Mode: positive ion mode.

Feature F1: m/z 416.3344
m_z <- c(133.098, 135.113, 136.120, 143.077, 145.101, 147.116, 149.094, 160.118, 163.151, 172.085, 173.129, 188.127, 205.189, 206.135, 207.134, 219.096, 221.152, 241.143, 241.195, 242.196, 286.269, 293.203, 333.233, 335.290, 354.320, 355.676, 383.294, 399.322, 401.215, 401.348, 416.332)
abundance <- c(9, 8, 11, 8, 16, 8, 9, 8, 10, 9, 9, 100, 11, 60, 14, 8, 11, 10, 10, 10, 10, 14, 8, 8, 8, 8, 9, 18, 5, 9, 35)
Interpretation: Ion C23H46NO5+, likely [M+H]+ of C23H45NO5; structure open. Likely class: Fatty Acyls. A better scan would help confirm this. Estimated probability 0.90. Retention time: 7.0 min.
Structure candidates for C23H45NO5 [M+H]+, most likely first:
0.13 CCCCCCCCCCCCCC(=O)OCCCNC(=O)C(O)C(C)(C)CO (in silico)
0.87 none of these
Peaks:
416.332 precursor
335.290 C22H39O2+ (CH7NO3 lost)
286.269 C17H36NO2+ (C6H10O3 lost)
221.152 C14H21O2+ (C9H25NO3 lost)
207.134 C13H19O2+
206.135 C9H20NO4+
188.127 C9H18NO3+
149.094 C10H13O+
147.116 C11H15+
145.101 C11H13+

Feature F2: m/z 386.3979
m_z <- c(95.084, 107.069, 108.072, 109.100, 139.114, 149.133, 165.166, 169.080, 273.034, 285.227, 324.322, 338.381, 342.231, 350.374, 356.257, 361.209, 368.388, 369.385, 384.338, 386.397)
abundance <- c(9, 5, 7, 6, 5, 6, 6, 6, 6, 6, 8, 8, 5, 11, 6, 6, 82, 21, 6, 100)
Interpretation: Ion formula probably C24H52NO2+. A better scan would help confirm this. Estimated probability 0.76. Retention time: 7.1 min.
Peaks:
386.397 precursor
368.388 C24H50NO+ (H2O lost)
350.374 C24H48N+ (2 H2O lost)
324.322 C21H42NO+ (C3H10O lost)
149.133 C11H17+
109.100 C8H13+
95.084 C7H11+

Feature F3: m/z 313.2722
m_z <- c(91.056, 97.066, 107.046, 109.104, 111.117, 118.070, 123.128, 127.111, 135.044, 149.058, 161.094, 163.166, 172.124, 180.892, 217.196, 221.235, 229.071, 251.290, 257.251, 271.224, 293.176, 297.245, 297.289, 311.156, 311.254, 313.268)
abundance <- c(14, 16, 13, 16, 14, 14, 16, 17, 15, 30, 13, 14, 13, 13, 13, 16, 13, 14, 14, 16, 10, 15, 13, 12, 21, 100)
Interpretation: Ion formula probably C19H37O3+. This ion alone may not settle the call. Retention time: 7.1 min.

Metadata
Source: Homo sapiens
Instrument: maXis
Study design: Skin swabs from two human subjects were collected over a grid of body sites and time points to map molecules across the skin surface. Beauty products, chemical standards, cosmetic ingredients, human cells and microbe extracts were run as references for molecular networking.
Material: skin swab
Study: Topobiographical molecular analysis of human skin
